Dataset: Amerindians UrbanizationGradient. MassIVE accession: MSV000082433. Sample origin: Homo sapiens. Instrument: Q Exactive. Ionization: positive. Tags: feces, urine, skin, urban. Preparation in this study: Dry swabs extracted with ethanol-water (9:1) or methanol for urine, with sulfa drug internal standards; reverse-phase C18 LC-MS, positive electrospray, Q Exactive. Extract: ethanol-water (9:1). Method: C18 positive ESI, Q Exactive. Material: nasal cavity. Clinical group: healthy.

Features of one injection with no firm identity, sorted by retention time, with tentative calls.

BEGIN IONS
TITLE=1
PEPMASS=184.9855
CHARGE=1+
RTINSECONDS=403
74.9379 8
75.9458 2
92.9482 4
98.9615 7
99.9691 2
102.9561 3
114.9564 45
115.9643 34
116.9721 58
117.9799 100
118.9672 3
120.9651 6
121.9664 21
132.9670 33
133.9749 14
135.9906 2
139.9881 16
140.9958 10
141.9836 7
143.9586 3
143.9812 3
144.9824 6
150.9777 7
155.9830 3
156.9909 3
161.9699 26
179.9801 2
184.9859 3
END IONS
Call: Reads as inorganic or metal-containing ion. (p = 0.80)

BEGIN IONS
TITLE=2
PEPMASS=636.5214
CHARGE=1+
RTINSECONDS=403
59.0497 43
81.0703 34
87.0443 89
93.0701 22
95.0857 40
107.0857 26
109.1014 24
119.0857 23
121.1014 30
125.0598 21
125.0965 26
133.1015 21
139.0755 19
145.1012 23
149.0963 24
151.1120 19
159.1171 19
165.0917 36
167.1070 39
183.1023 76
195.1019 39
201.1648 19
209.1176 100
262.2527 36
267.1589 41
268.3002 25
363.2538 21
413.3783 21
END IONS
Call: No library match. Tentative formulas, best first: C38H70NO6+ (score 0.59, explains 100%). Assuming C38H70NO6+: fragments: 413.3783 C29H49O+, 363.2538 C22H35O4+, 268.3002 C18H38N+, 267.1589 C15H23O4+, 262.2527 C18H32N+, 209.1176 C12H17O3+, 201.1648 C15H21+, 195.1019 C11H15O3+, 183.1023 C10H15O3+, 167.1070 C10H15O2+, 165.0917 C10H13O2+, 159.1171 C12H15+, 151.1120 C10H15O+, 149.0963 C10H13O+, 145.1012 C11H13+, 139.0755 C8H11O2+, 125.0598 C7H9O2+, 119.0857 C9H11+, 109.1014 C8H13+, 107.0857 C8H11+, 95.0857 C7H11+, 93.0701 C7H9+, 87.0443 C4H7O2+, 81.0703 C6H9+, 59.0497 C3H7O+.

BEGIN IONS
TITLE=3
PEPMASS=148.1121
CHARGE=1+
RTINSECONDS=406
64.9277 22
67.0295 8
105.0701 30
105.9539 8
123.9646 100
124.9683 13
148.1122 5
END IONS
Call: Ion formula C10H14N+; adduct and structure open. A better scan would help confirm this. Much of the strong signal is not assigned to this ion.

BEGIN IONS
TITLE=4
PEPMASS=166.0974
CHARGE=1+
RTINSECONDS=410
81.0452 2
83.0606 16 C4H7N2+
95.0604 4
107.0605 6 C6H7N2+
116.9721 3
122.0714 53 C6H8N3+
123.0749 5
124.0871 100 C6H10N3+
125.0824 55
125.9724 5
138.1026 4 C7H12N3+
148.0876 6 C8H10N3+
166.0976 33 C8H12N3O+ precursor
END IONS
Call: C8H12N3O+; most likely C8H11N3O as [M+H]+. No structure assigned. (p = 0.89).
Candidates for C8H11N3O [M+H]+, with the chance of each: N-[(2-methylpyrimidin-4-yl)methyl]acetamide, CC(=O)NCc1ccnc(C)n1: 0.05; CC(=O)Cc1cnc(C)nc1N (in silico): 0.05; Cc1ncc(CCC=O)c(N)n1 (in silico): 0.03; none of these: 0.87

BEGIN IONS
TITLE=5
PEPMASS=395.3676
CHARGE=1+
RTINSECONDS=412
57.0705 24 C4H9+
67.0547 10 C5H7+
69.0703 19 C5H9+
71.0860 23 C5H11+
81.0702 55 C6H9+
83.0858 18 C6H11+
85.1014 21 C6H13+
93.0701 17 C7H9+
95.0857 29 C7H11+
97.1013 18 C7H13+
105.0702 18 C8H9+
107.0857 18 C8H11+
109.1014 22 C8H13+
111.1171 12 C8H15+
119.0858 11 C9H11+
121.1015 12
131.0858 16 C10H11+
133.1013 38
135.1169 10 C10H15+
145.1014 67 C11H13+
147.1171 34 C11H15+
157.1012 10 C12H13+
159.1172 52 C12H15+
161.1329 14 C12H17+
173.1327 19 C13H17+
199.1480 11 C15H19+
213.1640 11 C16H21+
395.3683 100 C29H47+ precursor
END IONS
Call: C29H47+; most likely C29H50O2 as [M+H-2H2O]+. No structure assigned. (p = 0.86)

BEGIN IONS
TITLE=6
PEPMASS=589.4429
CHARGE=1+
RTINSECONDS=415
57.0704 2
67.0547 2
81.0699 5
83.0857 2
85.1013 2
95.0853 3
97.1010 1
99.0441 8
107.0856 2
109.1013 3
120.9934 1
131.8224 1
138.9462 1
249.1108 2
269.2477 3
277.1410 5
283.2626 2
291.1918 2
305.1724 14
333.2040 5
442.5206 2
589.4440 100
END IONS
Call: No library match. Tentative formulas, best first: C31H61N2O8+ (score 0.33, explains 85%); C34H62NaO6+ (score 0.09, explains 89%). Low-mass fragments fit 109.1013 C8H13+, 107.0856 C8H11+, 97.1010 C7H13+, 95.0853 C7H11+, 85.1013 C6H13+, 83.0857 C6H11+, 81.0699 C6H9+, 67.0547 C5H7+, 57.0704 C4H9+.

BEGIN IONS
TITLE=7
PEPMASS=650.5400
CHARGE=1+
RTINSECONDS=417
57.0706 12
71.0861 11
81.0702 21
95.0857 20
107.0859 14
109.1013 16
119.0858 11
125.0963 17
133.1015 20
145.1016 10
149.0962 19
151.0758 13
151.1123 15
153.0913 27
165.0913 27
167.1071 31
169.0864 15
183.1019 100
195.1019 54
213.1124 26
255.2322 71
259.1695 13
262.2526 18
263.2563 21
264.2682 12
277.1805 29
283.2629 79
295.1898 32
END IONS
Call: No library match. No formula scored well. Low-mass fragments fit 151.1123 C10H15O+, 145.1016 C11H13+, 119.0858 C9H11+, 109.1013 C8H13+, 107.0859 C8H11+, 95.0857 C7H11+, 81.0702 C6H9+, 71.0861 C5H11+, 57.0706 C4H9+.

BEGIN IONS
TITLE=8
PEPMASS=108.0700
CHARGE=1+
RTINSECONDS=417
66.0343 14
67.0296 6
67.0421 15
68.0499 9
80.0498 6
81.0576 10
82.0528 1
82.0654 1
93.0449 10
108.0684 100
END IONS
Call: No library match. No formula scored well. Low-mass fragments fit 93.0449 C5H5N2+, 80.0498 C5H6N+, 68.0499 C4H6N+, 67.0296 C3H3N2+, 66.0343 C4H4N+.

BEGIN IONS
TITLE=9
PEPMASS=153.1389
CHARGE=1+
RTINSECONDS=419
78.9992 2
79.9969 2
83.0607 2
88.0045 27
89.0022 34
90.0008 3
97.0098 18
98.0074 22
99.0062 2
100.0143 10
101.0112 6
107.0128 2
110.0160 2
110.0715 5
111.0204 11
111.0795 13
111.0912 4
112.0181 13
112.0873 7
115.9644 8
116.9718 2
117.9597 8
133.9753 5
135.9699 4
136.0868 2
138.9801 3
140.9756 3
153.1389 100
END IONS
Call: Ion formula C9H17N2+; adduct and structure open. This ion alone may not settle the call. Much of the strong signal is not assigned to this ion.

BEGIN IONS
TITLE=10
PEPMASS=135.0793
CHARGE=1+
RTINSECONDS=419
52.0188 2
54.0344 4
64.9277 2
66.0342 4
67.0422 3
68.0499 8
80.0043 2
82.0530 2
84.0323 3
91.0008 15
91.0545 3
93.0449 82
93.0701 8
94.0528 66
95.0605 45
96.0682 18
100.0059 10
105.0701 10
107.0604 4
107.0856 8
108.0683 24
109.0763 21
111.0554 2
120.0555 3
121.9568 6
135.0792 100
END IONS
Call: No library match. No formula scored well. Losses from the precursor: HCN to 108.0683, CO to 107.0856. Low-mass fragments fit 107.0856 C8H11+, 105.0701 C8H9+, 95.0605 C5H7N2+, 93.0701 C7H9+, 93.0449 C5H5N2+, 68.0499 C4H6N+.

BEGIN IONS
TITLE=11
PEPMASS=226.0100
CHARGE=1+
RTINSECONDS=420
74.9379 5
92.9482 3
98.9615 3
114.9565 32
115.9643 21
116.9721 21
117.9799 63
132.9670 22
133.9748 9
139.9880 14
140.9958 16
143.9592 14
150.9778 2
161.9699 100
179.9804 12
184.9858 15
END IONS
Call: Reads as inorganic or metal-containing ion. (p = 0.80)

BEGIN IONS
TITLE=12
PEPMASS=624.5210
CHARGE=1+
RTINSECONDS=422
81.0702 7 C6H9+
93.0701 7 C7H9+
101.0598 7 C5H9O2+
107.0857 8 C8H11+
109.1013 5 C8H13+
111.0806 9 C7H11O+
121.1014 7
125.0600 5 C7H9O2+
125.0962 25
133.1014 14
135.0806 8 C9H11O+
139.0756 9 C8H11O2+
139.1119 13 C9H15O+
145.1015 10 C11H13+
149.0964 22 C10H13O+
151.0758 10 C9H11O2+
151.1120 26 C10H15O+
153.0911 20 C9H13O2+
165.0911 5 C10H13O2+
167.1070 51 C10H15O2+
169.0863 10 C9H13O3+
177.0912 11 C11H13O2+
183.1018 14 C10H15O3+
195.1018 100 C11H15O3+
213.1123 12 C11H17O4+
259.1693 14 C17H23O2+
277.1798 31 C17H25O3+
295.1903 25 C17H27O4+
END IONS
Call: Best ion formula, uncertain: C37H70NO6+. (p = 0.52)

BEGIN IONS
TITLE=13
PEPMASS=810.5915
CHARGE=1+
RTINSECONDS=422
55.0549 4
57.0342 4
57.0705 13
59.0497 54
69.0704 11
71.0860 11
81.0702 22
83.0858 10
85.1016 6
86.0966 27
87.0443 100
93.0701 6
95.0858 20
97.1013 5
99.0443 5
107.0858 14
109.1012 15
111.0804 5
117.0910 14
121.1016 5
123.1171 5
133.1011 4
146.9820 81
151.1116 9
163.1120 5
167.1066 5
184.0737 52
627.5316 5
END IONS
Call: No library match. No formula scored well. Low-mass fragments fit 123.1171 C9H15+, 109.1012 C8H13+, 107.0858 C8H11+, 99.0443 C5H7O2+, 95.0858 C7H11+, 93.0701 C7H9+, 87.0443 C4H7O2+, 86.0966 C5H12N+, 85.1016 C6H13+, 83.0858 C6H11+, 81.0702 C6H9+, 71.0860 C5H11+, 69.0704 C5H9+, 59.0497 C3H7O+, 57.0705 C4H9+.

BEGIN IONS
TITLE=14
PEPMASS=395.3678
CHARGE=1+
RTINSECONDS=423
57.0704 32 C4H9+
67.0548 14 C5H7+
69.0703 27 C5H9+
71.0860 31 C5H11+
81.0701 64 C6H9+
83.0857 23 C6H11+
85.1014 21 C6H13+
93.0701 22 C7H9+
95.0857 47 C7H11+
97.1013 25 C7H13+
105.0699 29 C8H9+
107.0856 22 C8H11+
109.1013 32 C8H13+
111.1171 14 C8H15+
119.0857 18 C9H11+
121.1011 15
123.1168 14 C9H15+
131.0859 25 C10H11+
133.1015 63
145.1015 63 C11H13+
147.1173 43 C11H15+
157.1014 15 C12H13+
159.1171 61 C12H15+
161.1330 23 C12H17+
173.1324 27 C13H17+
213.1643 14 C16H21+
354.3725 46
395.3688 100 C29H47+ precursor
END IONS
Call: C29H47+; most likely C29H50O2 as [M+H-2H2O]+. No structure assigned. Likely class: Steroids and steroid derivatives. (p = 0.86)

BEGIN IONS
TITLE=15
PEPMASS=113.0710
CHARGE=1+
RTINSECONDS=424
54.0345 12 C3H4N+
69.0452 5 C3H5N2+
70.0530 2
70.0655 5 C4H8N+
71.0608 11 C3H7N2+
72.0812 6
83.0606 100 C4H7N2+
84.0637 2
89.0022 5
95.0607 4
96.0809 3
98.0074 3
113.0711 19 C5H9N2O+ precursor
END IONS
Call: C5H9N2O+; most likely C5H8N2O as [M+H]+. No structure assigned. (p = 0.76)

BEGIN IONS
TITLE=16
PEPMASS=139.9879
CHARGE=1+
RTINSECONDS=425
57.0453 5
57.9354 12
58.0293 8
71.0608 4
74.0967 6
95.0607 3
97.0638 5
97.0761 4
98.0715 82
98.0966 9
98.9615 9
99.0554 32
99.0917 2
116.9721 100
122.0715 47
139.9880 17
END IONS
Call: Reads as inorganic or metal-containing ion. A better scan would help confirm this. (p = 0.78)

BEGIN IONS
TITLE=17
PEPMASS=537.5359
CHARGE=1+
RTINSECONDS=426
264.2691 3
281.2952 28 C18H37N2+
282.2790 100 C18H36NO+
283.2824 7
299.3055 21 C18H39N2O+
537.5356 3 C34H69N2O2+ precursor
END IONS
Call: [M+H]+ of C34H68N2O2; a weak lead is N-[2-(hexadecanoylamino)ethyl]hexadecanamide, CCCCCCCCCCCCCCCC(=O)NCCNC(=O)CCCCCCCCCCCCCCC or something close to it. (p = 0.68).
Candidates for C34H68N2O2 [M+H]+, with the chance of each: N-[2-(hexadecanoylamino)ethyl]hexadecanamide, CCCCCCCCCCCCCCCC(=O)NCCNC(=O)CCCCCCCCCCCCCCC: 0.68; none of these: 0.32

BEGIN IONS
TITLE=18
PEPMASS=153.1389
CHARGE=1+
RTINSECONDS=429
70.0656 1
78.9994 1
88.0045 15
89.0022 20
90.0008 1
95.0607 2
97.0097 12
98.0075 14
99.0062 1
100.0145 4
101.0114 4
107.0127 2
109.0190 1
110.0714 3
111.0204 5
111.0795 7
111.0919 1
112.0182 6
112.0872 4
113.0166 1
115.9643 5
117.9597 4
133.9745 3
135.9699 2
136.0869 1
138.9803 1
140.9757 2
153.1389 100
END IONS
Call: Best ion formula, uncertain: C9H17N2+. This ion alone may not settle the call.

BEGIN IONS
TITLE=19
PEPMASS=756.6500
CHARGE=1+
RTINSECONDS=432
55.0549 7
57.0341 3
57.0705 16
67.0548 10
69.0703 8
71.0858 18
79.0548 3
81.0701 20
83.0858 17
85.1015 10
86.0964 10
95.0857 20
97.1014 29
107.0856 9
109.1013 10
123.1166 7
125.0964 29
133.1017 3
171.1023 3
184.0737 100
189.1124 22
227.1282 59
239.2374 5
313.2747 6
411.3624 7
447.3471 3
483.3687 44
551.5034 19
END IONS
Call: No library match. No formula scored well. Low-mass fragments fit 123.1166 C9H15+, 109.1013 C8H13+, 107.0856 C8H11+, 97.1014 C7H13+, 95.0857 C7H11+, 86.0964 C5H12N+, 85.1015 C6H13+, 83.0858 C6H11+, 81.0701 C6H9+, 71.0858 C5H11+, 69.0703 C5H9+, 67.0548 C5H7+, 57.0705 C4H9+, 55.0549 C4H7+.
